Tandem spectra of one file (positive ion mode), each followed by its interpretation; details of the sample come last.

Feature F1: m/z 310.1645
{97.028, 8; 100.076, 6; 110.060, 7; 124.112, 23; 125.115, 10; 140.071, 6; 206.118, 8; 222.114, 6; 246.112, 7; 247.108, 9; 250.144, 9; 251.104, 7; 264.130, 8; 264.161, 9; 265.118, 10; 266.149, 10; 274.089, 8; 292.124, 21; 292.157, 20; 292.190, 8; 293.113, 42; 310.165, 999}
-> Low-mass fragments fit 140.071 C7H10NO2+, 124.112 C8H14N+, 110.060 C6H8NO+, 100.076 C5H10NO+, 97.028 C5H5O2+. Observed at 1.2 min.

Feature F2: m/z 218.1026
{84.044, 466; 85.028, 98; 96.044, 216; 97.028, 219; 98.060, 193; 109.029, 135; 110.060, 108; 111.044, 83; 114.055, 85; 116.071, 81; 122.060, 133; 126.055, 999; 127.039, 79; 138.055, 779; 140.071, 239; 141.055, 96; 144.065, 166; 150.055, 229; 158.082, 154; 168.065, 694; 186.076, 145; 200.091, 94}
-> Low-mass fragments fit 144.065 C6H10NO3+, 141.055 C7H9O3+, 140.071 C7H10NO2+, 127.039 C6H7O3+, 126.055 C6H8NO2+, 116.071 C5H10NO2+, 114.055 C5H8NO2+, 111.044 C6H7O2+, 110.060 C6H8NO+, 98.060 C5H8NO+, 97.028 C5H5O2+, 96.044 C5H6NO+, 85.028 C4H5O2+, 84.044 C4H6NO+. Observed at 1.1 min.

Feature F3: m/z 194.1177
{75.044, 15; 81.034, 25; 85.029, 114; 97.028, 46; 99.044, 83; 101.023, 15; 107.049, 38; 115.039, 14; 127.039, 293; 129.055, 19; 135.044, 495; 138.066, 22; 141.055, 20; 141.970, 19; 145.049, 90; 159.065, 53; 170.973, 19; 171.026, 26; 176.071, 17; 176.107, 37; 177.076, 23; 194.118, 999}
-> Low-mass fragments fit 107.049 C7H7O+, 99.044 C5H7O2+, 97.028 C5H5O2+, 85.029 C4H5O2+, 81.034 C5H5O+. Observed at 1.0 min.

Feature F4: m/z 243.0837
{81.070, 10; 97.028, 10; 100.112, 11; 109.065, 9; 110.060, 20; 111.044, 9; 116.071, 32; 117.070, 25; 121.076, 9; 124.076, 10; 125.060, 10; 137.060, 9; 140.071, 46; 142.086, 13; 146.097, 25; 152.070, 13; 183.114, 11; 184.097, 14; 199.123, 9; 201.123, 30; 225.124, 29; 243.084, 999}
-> Low-mass fragments fit 152.070 C8H10NO2+, 140.071 C7H10NO2+, 121.076 C7H9N2+, 117.070 C9H9+, 110.060 C6H8NO+, 81.070 C6H9+. Observed at 1.1 min.

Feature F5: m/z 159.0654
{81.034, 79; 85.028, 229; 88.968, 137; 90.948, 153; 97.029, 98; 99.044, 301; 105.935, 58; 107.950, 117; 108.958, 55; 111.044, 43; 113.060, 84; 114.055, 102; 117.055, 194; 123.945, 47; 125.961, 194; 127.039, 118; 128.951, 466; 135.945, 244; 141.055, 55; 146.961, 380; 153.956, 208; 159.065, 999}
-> Low-mass fragments fit 141.055 C7H9O3+, 127.039 C6H7O3+, 117.055 C5H9O3+, 114.055 C5H8NO2+, 113.060 C6H9O2+, 111.044 C6H7O2+, 99.044 C5H7O2+, 97.029 C5H5O2+, 85.028 C4H5O2+, 81.034 C5H5O+. Observed at 1.1 min.

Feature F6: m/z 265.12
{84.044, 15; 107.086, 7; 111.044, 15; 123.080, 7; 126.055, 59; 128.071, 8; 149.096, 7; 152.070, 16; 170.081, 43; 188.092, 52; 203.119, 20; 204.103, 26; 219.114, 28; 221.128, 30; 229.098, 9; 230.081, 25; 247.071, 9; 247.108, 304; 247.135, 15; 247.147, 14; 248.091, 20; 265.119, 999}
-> Low-mass fragments fit 170.081 C8H12NO3+, 152.070 C8H10NO2+, 126.055 C6H8NO2+, 84.044 C4H6NO+. Observed at 1.2 min.

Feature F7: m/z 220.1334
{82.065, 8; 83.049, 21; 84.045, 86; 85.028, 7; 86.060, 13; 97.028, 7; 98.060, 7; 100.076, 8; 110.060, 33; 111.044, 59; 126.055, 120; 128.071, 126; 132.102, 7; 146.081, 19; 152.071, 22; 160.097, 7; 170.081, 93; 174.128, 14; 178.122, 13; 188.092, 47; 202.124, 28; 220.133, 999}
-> Low-mass fragments fit 174.128 C12H16N+, 152.071 C8H10NO2+, 128.071 C6H10NO2+, 126.055 C6H8NO2+, 111.044 C6H7O2+, 110.060 C6H8NO+, 100.076 C5H10NO+, 98.060 C5H8NO+, 97.028 C5H5O2+, 86.060 C4H8NO+, 85.028 C4H5O2+, 84.045 C4H6NO+, 83.049 C5H7O+, 82.065 C5H8N+. Observed at 1.3 min.

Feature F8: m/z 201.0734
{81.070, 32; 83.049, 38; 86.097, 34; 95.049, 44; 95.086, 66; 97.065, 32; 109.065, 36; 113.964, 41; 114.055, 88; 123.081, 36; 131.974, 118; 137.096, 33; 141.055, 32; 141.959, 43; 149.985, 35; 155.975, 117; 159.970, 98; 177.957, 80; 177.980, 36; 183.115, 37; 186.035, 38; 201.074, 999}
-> No confident match or formula. Observed at 1.2 min.

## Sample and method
Source given for the study: environmental samples
Acquired on: Q Exactive
Preparation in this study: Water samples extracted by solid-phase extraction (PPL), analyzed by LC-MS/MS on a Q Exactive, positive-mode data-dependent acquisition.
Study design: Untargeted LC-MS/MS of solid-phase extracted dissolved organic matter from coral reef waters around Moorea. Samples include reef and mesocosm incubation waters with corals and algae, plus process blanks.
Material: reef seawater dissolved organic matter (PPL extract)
Setting: coral reef, Moorea
Extract: solid-phase extraction (PPL)
Study: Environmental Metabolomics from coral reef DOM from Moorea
